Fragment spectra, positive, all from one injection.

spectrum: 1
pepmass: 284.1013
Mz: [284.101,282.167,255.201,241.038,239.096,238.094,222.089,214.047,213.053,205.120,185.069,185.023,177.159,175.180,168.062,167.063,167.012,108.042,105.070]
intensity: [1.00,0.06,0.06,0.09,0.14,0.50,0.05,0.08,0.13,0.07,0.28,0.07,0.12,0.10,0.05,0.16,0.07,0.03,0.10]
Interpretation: Ion formula probably C15H14N3O3+. A better scan would help confirm this. It comes off at 257 s.

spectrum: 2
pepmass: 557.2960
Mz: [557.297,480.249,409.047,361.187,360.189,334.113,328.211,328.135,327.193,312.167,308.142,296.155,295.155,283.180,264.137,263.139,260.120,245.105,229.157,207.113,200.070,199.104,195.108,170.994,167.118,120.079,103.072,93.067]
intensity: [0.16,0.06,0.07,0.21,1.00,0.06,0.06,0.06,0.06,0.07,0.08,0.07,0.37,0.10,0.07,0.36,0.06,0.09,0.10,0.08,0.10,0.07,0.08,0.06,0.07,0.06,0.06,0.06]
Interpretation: Ion C29H41N4O7+, likely [M+H]+ of C29H40N4O7; structure open. A better scan would help confirm this. It comes off at 271 s.

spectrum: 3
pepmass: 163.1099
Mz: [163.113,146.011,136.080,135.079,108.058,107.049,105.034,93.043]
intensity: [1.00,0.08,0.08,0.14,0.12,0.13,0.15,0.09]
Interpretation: Precursor loses C2H4 to 135.079. Ion C11H15O+, likely [M+H]+ of C11H14O; structure open. A better scan would help confirm this. It comes off at 251 s.
Ranked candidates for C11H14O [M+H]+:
  1-ethoxy-4-[(E)-prop-1-enyl]benzene, CC=Cc1ccc(OCC)cc1 (in silico) (0.06)
  7-ethyl-3,4-dihydro-2H-chromene, CCc1ccc2c(c1)OCCC2 (0.05)
  something else (0.89)

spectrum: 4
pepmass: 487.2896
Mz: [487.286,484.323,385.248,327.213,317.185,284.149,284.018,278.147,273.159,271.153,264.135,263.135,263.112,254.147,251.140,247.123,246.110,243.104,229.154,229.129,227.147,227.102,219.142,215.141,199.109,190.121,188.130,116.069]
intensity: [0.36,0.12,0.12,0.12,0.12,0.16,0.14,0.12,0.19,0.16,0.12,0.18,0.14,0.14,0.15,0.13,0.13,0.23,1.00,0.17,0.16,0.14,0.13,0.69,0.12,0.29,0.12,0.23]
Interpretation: Ion formula probably C26H39N4O5+. A better scan would help confirm this. It comes off at 227 s.

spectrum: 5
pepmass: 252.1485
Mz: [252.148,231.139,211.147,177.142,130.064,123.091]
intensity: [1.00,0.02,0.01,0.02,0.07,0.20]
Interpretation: Ion C16H18N3+, likely [M+H]+ of C16H17N3; structure open. It comes off at 263 s.

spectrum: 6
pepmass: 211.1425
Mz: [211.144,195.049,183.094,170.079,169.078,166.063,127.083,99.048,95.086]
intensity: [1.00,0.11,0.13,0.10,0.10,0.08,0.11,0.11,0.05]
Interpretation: Ion formula probably C11H19N2O2+. A better scan would help confirm this. It comes off at 245 s.

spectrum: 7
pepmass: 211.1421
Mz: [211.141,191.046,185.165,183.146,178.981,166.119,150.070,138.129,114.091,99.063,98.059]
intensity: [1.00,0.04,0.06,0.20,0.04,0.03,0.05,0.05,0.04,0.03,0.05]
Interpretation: Precursor loses CO to 183.146. Ion formula probably C11H19N2O2+. It comes off at 248 s.

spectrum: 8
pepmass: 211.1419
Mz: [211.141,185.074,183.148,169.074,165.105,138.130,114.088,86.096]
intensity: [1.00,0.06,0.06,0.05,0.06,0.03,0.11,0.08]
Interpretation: Precursor loses CO to 183.148. Ion formula probably C11H19N2O2+. It comes off at 238 s.

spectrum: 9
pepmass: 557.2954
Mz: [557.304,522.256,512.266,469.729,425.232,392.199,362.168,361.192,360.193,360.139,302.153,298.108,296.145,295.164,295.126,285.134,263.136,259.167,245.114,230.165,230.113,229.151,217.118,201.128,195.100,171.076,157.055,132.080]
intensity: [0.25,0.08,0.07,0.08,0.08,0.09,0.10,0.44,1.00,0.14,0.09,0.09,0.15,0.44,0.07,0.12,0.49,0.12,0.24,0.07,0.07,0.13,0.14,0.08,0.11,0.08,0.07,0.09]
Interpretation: Ion C29H41N4O7+, likely [M+H]+ of C29H40N4O7; structure open. A better scan would help confirm this. It comes off at 272 s.

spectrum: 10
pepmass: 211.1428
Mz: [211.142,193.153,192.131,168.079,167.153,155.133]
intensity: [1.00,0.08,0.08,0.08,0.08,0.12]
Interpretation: Precursor loses CO2 to 167.153. Composition C11H19N2O2+; not identified further. A better scan would help confirm this. It comes off at 235 s.

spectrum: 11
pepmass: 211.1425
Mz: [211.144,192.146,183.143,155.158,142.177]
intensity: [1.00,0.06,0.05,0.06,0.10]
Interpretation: Ion formula probably C11H19N2O2+. It comes off at 246 s.

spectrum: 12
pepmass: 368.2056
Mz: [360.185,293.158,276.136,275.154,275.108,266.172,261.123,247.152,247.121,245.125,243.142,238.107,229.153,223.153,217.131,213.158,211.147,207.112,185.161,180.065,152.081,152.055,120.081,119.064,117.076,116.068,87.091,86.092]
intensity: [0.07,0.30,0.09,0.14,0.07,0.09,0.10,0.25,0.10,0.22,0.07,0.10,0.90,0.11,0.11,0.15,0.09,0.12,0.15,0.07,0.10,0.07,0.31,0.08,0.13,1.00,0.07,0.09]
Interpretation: Small ions: 87.091 C4H11N2+. No confident formula. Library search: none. It comes off at 209 s.

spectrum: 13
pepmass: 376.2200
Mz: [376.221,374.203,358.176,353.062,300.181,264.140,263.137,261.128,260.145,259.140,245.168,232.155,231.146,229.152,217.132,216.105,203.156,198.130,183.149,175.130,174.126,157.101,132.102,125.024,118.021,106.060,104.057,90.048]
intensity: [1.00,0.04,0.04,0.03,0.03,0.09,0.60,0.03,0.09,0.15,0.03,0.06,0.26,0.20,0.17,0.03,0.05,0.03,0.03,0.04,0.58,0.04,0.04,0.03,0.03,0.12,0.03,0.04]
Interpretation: Peaks explained: 263.137 C14H19N2O3+, 229.152 C11H21N2O3+. Ion formula probably C20H30N3O4+. It comes off at 218 s.

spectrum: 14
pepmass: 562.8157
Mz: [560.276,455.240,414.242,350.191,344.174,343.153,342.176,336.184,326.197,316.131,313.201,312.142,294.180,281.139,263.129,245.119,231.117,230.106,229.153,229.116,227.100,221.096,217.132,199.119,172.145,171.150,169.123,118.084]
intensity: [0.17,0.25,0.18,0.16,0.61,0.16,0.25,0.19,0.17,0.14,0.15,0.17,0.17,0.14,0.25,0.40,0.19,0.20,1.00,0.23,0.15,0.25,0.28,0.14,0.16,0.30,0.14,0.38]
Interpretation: Small ions: 118.084 C5H12NO2+. No confident formula. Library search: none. It comes off at 254 s.

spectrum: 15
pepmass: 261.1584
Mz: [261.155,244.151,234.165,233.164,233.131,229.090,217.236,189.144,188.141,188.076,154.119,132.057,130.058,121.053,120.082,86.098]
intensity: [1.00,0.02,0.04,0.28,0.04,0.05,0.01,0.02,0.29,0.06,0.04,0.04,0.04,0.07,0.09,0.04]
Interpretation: Precursor loses CO to 233.164. Small ions: 86.098 C5H12N+. No confident formula. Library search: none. It comes off at 209 s.

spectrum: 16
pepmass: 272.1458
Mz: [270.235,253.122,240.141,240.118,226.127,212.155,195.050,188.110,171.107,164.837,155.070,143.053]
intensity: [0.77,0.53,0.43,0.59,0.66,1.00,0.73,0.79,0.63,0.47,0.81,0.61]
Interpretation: Precursor loses CH4O to 240.118. Ion formula probably C13H22NO5+. A better scan would help confirm this. It comes off at 266 s.

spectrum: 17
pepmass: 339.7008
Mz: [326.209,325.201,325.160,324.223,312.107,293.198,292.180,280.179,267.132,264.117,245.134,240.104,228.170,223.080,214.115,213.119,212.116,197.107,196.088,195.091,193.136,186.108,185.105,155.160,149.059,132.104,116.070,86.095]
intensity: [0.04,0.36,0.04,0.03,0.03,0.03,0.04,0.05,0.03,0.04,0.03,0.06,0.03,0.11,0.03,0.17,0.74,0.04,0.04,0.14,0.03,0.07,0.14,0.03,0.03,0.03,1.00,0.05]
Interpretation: Small ions: 116.070 C5H10NO2+, 86.095 C5H12N+. No confident formula. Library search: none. It comes off at 224 s.

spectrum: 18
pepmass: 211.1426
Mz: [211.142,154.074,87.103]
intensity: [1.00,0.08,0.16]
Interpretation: Ion C11H19N2O2+, likely [M+H]+ of C11H18N2O2; structure open. Likely class: Carboxylic acids and derivatives. A better scan would help confirm this. It comes off at 241 s.
Ranked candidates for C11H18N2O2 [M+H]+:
  Cyclo(proline-leucine), CC(C)CC1NC(=O)C2CCCN2C1=O (0.43)
  CC(C)C1N=C(O)C2(C)CCCN2C1=O (0.05)
  CCCCC1NC(=O)C2CCCN2C1=O (0.04)
  something else (0.48)

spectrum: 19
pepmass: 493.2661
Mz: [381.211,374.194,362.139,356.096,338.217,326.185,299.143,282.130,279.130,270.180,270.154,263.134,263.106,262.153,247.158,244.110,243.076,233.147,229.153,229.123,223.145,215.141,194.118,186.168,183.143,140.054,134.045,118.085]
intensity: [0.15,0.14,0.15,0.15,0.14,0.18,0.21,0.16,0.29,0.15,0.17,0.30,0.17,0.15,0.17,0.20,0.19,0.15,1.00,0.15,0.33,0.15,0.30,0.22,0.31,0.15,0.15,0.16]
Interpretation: Ion C24H37N4O7+, likely [M+H]+ of C24H36N4O7; structure open. A better scan would help confirm this. It comes off at 241 s.

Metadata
Source: Staphylococcus haemolyticus
Acquired on: maXis
Sample metadata: material: bacterial culture supernatant extract; extract: methanol; setting: healthy human skin isolate; medium: Tryptic Soy Broth
Data set: Staphylococcus healthy skin isolates
